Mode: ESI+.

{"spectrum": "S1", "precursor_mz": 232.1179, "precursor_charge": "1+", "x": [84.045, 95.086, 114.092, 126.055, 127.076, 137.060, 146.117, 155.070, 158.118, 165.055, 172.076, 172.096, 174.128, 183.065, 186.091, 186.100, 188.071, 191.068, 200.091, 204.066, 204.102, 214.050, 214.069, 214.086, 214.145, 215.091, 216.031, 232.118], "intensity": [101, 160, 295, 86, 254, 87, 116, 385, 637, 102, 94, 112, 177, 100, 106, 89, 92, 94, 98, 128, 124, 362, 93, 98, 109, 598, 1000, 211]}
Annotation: Ion formula probably C10H18NO5+. Retention 4.0 min.
Fragment ions: 84.045 C4H6NO+ | 95.086 C7H11+ | 114.092 C6H12NO+ | 126.055 C6H8NO2+ | 127.076 C7H11O2+ | 137.060 C8H9O2+ loss of C2H9NO3 | 146.117 C7H16NO2+ loss of C3H2O3 | 155.070 C8H11O3+ loss of C2H7NO2 | 158.118 C8H16NO2+ loss of C2H2O3 | 165.055 C9H9O3+ loss of CH9NO2 | 172.096 C8H14NO3+ loss of C2H4O2 | 183.065 C9H11O4+ loss of CH7NO | 200.091 C9H14NO4+ loss of CH4O | 215.091 C10H15O5+ loss of NH3 | 232.118 C10H18NO5+ precursor

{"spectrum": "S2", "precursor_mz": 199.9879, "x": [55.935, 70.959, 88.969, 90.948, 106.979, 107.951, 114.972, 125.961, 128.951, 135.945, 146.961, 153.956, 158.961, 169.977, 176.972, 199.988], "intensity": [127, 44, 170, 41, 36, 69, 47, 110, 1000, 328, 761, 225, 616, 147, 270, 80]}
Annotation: Reads as inorganic or metal-containing ion. Retention 4.0 min.

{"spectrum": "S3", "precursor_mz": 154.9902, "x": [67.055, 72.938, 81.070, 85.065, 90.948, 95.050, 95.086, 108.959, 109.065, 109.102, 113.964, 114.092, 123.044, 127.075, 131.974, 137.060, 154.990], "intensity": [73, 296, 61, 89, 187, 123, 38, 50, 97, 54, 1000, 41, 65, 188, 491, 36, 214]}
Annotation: Reads as inorganic or metal-containing ion. Retention 4.0 min.

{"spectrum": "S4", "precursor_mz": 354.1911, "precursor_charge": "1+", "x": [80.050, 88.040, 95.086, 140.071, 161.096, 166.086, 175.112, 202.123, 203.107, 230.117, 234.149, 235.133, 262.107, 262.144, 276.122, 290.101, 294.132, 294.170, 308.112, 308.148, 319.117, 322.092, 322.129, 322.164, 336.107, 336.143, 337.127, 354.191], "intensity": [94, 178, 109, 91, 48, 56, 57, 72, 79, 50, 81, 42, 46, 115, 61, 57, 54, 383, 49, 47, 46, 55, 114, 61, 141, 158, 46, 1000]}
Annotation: Ion formula probably C18H28NO6+. Retention 4.2 min.
Fragment ions: 80.050 C5H6N+ | 88.040 C3H6NO2+ | 95.086 C7H11+ | 140.071 C7H10NO2+ | 161.096 C11H13O+ | 166.086 C9H12NO2+ | 175.112 C12H15O+ | 202.123 C13H16NO+ | 203.107 C13H15O2+ | 234.149 C14H20NO2+ | 235.133 C14H19O3+ | 262.144 C15H20NO3+ loss of C3H8O3 | 294.170 C16H24NO4+ loss of C2H4O2 | 354.191 C18H28NO6+ precursor

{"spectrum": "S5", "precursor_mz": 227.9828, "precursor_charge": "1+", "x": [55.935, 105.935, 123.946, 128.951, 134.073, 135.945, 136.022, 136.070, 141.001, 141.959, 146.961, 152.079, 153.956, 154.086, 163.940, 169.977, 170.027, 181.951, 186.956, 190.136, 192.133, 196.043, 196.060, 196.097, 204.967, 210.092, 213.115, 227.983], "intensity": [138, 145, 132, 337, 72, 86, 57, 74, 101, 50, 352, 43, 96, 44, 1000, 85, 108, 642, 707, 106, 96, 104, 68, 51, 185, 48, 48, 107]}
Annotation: Reads as inorganic or metal-containing ion. Retention 3.8 min.

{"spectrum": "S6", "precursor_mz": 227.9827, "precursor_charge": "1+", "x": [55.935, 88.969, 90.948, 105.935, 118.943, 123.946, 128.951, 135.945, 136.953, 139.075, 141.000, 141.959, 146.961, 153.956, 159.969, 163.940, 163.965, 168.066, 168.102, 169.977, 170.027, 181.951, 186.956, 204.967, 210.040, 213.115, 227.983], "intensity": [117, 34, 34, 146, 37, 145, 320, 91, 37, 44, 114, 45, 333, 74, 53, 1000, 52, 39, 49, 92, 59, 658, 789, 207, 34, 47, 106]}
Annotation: Reads as inorganic or metal-containing ion. Retention 4.0 min.

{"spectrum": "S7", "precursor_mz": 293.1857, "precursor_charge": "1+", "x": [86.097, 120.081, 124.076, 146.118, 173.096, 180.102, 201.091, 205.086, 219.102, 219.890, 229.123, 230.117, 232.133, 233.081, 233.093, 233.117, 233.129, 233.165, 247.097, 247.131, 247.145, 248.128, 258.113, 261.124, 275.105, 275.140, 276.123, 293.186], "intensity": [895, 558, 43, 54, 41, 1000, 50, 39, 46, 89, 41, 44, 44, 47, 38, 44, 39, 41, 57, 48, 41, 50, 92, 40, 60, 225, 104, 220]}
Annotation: [M+H]+ of C16H24N2O3; a weak lead is COC(=O)C(Cc1ccccc1)NC(=O)C(N)CC(C)C or something close to it. Retention 3.8 min.
Fragment ions: 86.097 C5H12N+ | 120.081 C8H10N+ | 124.076 C7H10NO+ | 146.118 C7H16NO2+ | 173.096 C12H13O+ | 180.102 C10H14NO2+ | 201.091 C13H13O2+ loss of C3H12N2O | 219.102 C13H15O3+ loss of C3H10N2 | 229.123 C15H17O2+ loss of CH8N2O | 230.117 C14H16NO2+ loss of C2H9NO | 232.133 C14H18NO2+ loss of C2H7NO | 233.117 C14H17O3+ loss of C2H8N2 | 233.165 C14H21N2O+ loss of C2H4O2 | 247.145 C14H19N2O2+ loss of C2H6O | 248.128 C14H18NO3+ loss of C2H7N | 293.186 C16H25N2O3+ precursor
Possible structures for C16H24N2O3 [M+H]+ (probability): COC(=O)C(Cc1ccccc1)NC(=O)C(N)CC(C)C: 0.21 | none of these: 0.79

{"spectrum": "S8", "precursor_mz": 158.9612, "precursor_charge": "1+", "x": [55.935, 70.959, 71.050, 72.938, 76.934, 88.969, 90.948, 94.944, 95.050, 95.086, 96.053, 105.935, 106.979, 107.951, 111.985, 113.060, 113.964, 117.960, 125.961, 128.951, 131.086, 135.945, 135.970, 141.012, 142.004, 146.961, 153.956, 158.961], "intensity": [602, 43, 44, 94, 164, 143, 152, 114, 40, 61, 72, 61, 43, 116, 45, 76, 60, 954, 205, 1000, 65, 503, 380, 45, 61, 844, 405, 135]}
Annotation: Reads as inorganic or metal-containing ion. Retention 4.1 min.

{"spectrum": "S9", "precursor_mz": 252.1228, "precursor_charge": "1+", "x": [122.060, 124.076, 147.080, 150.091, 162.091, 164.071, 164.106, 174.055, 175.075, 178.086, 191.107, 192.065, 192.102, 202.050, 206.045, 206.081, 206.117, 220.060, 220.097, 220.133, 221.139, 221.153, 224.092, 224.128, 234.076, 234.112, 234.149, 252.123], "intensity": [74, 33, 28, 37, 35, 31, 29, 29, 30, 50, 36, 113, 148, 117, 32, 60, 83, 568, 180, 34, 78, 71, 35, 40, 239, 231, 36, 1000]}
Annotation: C13H18NO4+; most likely C13H17NO4 as [M+H]+. No structure assigned. Retention 3.9 min.

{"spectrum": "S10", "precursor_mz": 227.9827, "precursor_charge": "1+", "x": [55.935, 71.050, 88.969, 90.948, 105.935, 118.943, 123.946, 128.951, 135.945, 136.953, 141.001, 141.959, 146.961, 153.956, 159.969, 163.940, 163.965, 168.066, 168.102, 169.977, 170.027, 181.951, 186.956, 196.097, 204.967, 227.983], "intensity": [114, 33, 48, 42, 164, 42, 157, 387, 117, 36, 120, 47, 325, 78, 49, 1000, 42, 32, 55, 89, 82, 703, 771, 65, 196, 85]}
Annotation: Reads as inorganic or metal-containing ion. Retention 3.9 min.

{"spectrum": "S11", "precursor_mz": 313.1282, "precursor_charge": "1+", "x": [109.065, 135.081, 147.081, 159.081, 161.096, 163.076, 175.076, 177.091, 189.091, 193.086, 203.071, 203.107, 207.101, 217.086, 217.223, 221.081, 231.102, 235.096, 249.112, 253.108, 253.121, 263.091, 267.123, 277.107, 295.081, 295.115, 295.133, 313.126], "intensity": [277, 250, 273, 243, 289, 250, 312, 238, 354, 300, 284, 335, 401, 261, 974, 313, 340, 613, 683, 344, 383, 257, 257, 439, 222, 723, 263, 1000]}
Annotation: Losses from the precursor: 2 H2O to 277.107, CH2O2 to 267.123, C2H4O2 to 253.108, CH2O2 + H2O to 249.112. Low-mass fragments fit 135.081 C9H11O+, 109.065 C7H9O+. Retention 4.0 min.

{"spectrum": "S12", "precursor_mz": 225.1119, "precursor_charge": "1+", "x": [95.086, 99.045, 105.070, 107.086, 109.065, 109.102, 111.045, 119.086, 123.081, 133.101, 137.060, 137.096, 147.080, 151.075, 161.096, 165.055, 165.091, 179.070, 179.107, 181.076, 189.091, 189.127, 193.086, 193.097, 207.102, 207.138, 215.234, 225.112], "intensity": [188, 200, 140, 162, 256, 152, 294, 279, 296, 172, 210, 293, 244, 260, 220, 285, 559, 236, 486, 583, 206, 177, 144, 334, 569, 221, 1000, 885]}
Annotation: C12H17O4+; most likely C12H16O4 as [M+H]+. No structure assigned. Retention 3.8 min.
Fragment ions: 95.086 C7H11+ | 99.045 C5H7O2+ | 105.070 C8H9+ | 107.086 C8H11+ | 109.065 C7H9O+ | 109.102 C8H13+ | 111.045 C6H7O2+ | 119.086 C9H11+ | 123.081 C8H11O+ | 133.101 C10H13+ loss of C2H4O4 | 137.060 C8H9O2+ loss of C4H8O2 | 137.096 C9H13O+ loss of C3H4O3 | 147.080 C10H11O+ loss of C2H6O3 | 151.075 C9H11O2+ loss of C3H6O2 | 161.096 C11H13O+ loss of CH2O2 + H2O | 165.055 C9H9O3+ loss of C3H8O | 165.091 C10H13O2+ loss of C2H4O2 | 179.070 C10H11O3+ loss of C2H6O | 179.107 C11H15O2+ loss of CH2O2 | 189.091 C12H13O2+ loss of 2 H2O | 193.086 C11H13O3+ loss of CH4O | 207.102 C12H15O3+ loss of H2O | 225.112 C12H17O4+ precursor

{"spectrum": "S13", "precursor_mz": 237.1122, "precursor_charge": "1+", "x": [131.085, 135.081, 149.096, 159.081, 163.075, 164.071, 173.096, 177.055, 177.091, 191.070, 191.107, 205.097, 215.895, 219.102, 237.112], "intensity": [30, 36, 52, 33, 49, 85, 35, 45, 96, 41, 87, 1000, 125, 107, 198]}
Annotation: Ion formula C13H17O4+; adduct and structure open. Much of the strong signal is not assigned to this ion. Retention 4.3 min.

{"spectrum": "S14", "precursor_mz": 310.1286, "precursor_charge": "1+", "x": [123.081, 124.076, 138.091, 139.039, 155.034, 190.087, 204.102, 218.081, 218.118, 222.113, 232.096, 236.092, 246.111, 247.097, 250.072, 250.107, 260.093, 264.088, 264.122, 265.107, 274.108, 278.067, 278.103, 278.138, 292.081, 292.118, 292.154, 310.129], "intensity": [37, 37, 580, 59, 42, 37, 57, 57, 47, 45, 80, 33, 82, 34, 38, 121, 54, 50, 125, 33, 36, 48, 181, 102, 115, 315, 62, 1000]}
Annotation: Ion formula C15H20NO6+; adduct and structure open. Retention 4.0 min.

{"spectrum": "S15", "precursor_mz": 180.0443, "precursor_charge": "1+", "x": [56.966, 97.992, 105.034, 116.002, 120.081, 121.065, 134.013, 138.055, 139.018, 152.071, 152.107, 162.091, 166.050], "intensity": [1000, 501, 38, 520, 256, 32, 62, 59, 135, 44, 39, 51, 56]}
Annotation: Probably not a sample metabolite as such: calcium adduct ion, CaC6H10N3O+. Retention 3.9 min.

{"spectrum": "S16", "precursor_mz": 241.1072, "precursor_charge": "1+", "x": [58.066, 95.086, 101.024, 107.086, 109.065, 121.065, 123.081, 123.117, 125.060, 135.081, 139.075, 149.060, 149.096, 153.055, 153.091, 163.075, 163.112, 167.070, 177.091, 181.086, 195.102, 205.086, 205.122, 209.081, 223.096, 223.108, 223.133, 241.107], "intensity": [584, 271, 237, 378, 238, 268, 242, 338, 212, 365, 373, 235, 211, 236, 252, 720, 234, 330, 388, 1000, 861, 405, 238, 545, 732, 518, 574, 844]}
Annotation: C12H17O5+; most likely C12H16O5 as [M+H]+. No structure assigned. Retention 4.1 min.
Fragment ions: 95.086 C7H11+ | 101.024 C4H5O3+ | 107.086 C8H11+ | 109.065 C7H9O+ | 121.065 C8H9O+ | 123.081 C8H11O+ | 123.117 C9H15+ | 125.060 C7H9O2+ | 135.081 C9H11O+ | 139.075 C8H11O2+ | 149.060 C9H9O2+ loss of C3H8O3 | 149.096 C10H13O+ loss of C2H4O4 | 153.055 C8H9O3+ loss of C4H8O2 | 153.091 C9H13O2+ loss of C3H4O3 | 163.075 C10H11O2+ loss of C2H6O3 | 163.112 C11H15O+ loss of CH2O4 | 167.070 C9H11O3+ loss of C3H6O2 | 177.091 C11H13O2+ loss of CH2O2 + H2O | 181.086 C10H13O3+ loss of C2H4O2 | 195.102 C11H15O3+ loss of CH2O2 | 205.086 C12H13O3+ loss of 2 H2O | 209.081 C11H13O4+ loss of CH4O | 223.096 C12H15O4+ loss of H2O | 241.107 C12H17O5+ precursor

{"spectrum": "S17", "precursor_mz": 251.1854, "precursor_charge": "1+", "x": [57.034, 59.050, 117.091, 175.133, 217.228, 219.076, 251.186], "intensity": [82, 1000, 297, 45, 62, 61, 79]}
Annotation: [M+H]+ of C12H26O5; best candidate, uncertain: Tetrapropylene glycol, CC(O)COC(C)COC(C)COC(C)CO. Class: Organooxygen compounds. Retention 4.2 min.
Fragment ions: 57.034 C3H5O+ | 59.050 C3H7O+ | 117.091 C6H13O2+ | 175.133 C9H19O3+ loss of C3H8O2 | 251.186 C12H27O5+ precursor
Possible structures for C12H26O5 [M+H]+ (probability): Tetrapropylene glycol, CC(O)COC(C)COC(C)COC(C)CO: 0.51 | CC(O)COCC(C)OC(C)COCC(C)O: 0.07 | 1-[2-[2-(2-hydroxypropoxy)propoxy]propoxy]propan-2-ol, CC(O)COCC(C)OCC(C)OCC(C)O: 0.06 | 3-[3-[3-(3-hydroxypropoxy)propoxy]propoxy]propan-1-ol, OCCCOCCCOCCCOCCCO: 0.04 | none of these: 0.32

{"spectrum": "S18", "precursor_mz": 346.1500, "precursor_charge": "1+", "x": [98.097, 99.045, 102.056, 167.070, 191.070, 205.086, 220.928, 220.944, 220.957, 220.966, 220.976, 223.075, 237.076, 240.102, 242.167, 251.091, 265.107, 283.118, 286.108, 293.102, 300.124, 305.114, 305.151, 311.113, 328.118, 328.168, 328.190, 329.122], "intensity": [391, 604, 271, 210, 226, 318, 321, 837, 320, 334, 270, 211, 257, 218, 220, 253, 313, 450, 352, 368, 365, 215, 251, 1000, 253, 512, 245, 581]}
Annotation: Ion formula probably C15H24NO8+. This ion alone may not settle the call. Retention 3.8 min.

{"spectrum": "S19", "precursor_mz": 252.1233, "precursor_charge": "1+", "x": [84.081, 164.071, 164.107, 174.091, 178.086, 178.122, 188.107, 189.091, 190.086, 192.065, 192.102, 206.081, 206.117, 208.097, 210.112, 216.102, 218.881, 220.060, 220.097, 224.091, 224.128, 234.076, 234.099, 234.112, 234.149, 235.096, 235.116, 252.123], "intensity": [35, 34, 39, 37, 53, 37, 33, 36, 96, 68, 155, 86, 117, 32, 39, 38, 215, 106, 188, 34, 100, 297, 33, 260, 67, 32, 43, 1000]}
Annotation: C13H18NO4+; most likely C13H17NO4 as [M+H]+. No structure assigned. Retention 3.8 min.
Fragment ions: 84.081 C5H10N+ | 164.071 C9H10NO2+ loss of C4H8O2 | 164.107 C10H14NO+ loss of C3H4O3 | 174.091 C11H12NO+ loss of C2H6O3 | 178.086 C10H12NO2+ loss of C3H6O2 | 178.122 C11H16NO+ loss of C2H2O3 | 188.107 C12H14NO+ loss of CH2O2 + H2O | 189.091 C12H13O2+ loss of CH5NO2 | 190.086 C11H12NO2+ loss of C2H6O2 | 192.065 C10H10NO3+ loss of C3H8O | 192.102 C11H14NO2+ loss of C2H4O2 | 206.081 C11H12NO3+ loss of C2H6O | 206.117 C12H16NO2+ loss of CH2O2 | 208.097 C11H14NO3+ loss of C2H4O | 210.112 C11H16NO3+ loss of C2H2O | 216.102 C13H14NO2+ loss of 2 H2O | 220.097 C12H14NO3+ loss of CH4O | 224.128 C12H18NO3+ loss of CO | 234.112 C13H16NO3+ loss of H2O | 252.123 C13H18NO4+ precursor

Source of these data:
Source given for the study: environmental samples
Extract: PPL solid-phase extraction
Material: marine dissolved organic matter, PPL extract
Method: laboratory 8
Dataset: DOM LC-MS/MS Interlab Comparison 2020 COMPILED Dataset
